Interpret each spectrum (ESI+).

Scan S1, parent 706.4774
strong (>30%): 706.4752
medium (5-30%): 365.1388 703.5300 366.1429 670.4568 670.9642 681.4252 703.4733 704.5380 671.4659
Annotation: Losses from the precursor: 2 H2O to 670.4568. Ion formula probably C40H69NO7P+. A better scan would help confirm this. RT = 8.8 min

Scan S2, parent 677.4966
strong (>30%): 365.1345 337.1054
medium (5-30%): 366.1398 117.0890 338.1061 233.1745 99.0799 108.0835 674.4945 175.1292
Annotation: Ion formula probably C40H69O8+. Another ion of the same compound would help confirm this. RT = 8.9 min

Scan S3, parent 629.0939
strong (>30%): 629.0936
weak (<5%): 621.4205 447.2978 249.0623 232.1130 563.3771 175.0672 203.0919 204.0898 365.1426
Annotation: Likely siloxane background ion. A better scan would help confirm this. (p = 0.92). RT = 10.7 min

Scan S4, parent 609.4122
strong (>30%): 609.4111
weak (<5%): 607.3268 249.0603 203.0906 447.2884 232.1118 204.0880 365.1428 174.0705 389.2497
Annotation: Likely siloxane background ion. A better scan would help confirm this. (p = 0.93). RT = 10.5 min

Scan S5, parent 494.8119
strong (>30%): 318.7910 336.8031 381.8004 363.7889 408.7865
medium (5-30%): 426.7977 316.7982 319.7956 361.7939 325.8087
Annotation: Likely inorganic or metal-containing ion. (p = 0.80). RT = 10.5 min

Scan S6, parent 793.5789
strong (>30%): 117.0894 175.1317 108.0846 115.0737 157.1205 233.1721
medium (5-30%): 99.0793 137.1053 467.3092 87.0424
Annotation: Low-mass fragments fit 87.0424 C4H7O2+. No confident formula. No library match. RT = 9.8 min

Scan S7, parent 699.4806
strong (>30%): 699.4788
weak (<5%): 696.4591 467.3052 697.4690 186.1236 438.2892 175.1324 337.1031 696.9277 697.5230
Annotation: Ion formula probably C40H68NaO8+. A better scan would help confirm this. RT = 8.9 min

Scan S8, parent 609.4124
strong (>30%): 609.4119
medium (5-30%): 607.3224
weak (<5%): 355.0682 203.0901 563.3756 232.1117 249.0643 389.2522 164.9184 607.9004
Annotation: Likely siloxane background ion. A better scan would help confirm this. (p = 0.91). RT = 10.4 min

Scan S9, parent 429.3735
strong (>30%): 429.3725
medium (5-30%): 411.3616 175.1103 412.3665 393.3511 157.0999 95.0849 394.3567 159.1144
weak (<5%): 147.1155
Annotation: Losses from the precursor: H2O to 411.3616, 2 H2O to 393.3511. Fragment formulas: 411.3616 C29H47O+, 175.1103 C12H15O+. [M+H]+ of C29H48O2; a weak lead is CCC(CCC(C)C1CCC2C3C(=O)C=C4CC(O)CCC4(C)C3CCC12C)C(C)C or something close to it. Likely class: Steroids and steroid derivatives. (p = 0.51). RT = 9.3 min.
Candidates for C29H48O2 [M+H]+, with the chance of each: CCC(CCC(C)C1CCC2C3C(=O)C=C4CC(O)CCC4(C)C3CCC12C)C(C)C 0.35; CCC(CCC(C)C1CCC2C3C(C=O)=C4CC(O)CCC4(C)C3CCC12C)C(C)C 0.07; Stigmastane-3,6-dione, CCC(CCC(C)C1CCC2C3CC(=O)C4CC(=O)CCC4(C)C3CCC12C)C(C)C 0.05; none of these 0.53

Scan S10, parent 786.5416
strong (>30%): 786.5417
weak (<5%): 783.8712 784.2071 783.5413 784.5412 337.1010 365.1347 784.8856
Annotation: Ion formula probably C44H78NNaO7P+. Another ion of the same compound would help confirm this. RT = 9.5 min

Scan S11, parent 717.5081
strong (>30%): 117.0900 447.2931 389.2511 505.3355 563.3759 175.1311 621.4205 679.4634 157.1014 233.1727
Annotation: Ranked ion formulas (unconfirmed): C39H74O9P+ 0.32; C46H69O6+ 0.17. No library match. RT = 9.2 min

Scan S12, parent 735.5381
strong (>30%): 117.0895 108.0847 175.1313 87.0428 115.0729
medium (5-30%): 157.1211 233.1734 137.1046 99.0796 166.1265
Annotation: Low-mass fragments fit 87.0428 C4H7O2+. No confident formula. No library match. RT = 9.3 min

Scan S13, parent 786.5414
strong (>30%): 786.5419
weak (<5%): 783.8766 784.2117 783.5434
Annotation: Ion formula probably C44H78NNaO7P+. Another ion of the same compound would help confirm this. RT = 9.6 min

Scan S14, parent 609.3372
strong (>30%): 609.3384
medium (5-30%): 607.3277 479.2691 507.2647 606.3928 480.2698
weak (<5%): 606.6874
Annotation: Likely siloxane background ion. A better scan would help confirm this. (p = 0.84). RT = 8.6 min

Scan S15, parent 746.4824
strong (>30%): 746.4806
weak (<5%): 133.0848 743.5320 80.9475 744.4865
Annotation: Ion formula probably C42H68NO10+. RT = 9.0 min

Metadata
Species: Homo sapiens
Instrument: maXis
Preparation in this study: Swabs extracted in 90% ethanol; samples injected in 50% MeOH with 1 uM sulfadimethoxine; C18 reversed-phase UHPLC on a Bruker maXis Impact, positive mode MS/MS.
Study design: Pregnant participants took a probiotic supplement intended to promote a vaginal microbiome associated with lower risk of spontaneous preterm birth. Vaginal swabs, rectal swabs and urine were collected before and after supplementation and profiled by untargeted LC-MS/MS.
Treatment: after probiotic supplement
Material: rectal swab
Method: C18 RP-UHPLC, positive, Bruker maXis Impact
Clinical group: pregnant
Project: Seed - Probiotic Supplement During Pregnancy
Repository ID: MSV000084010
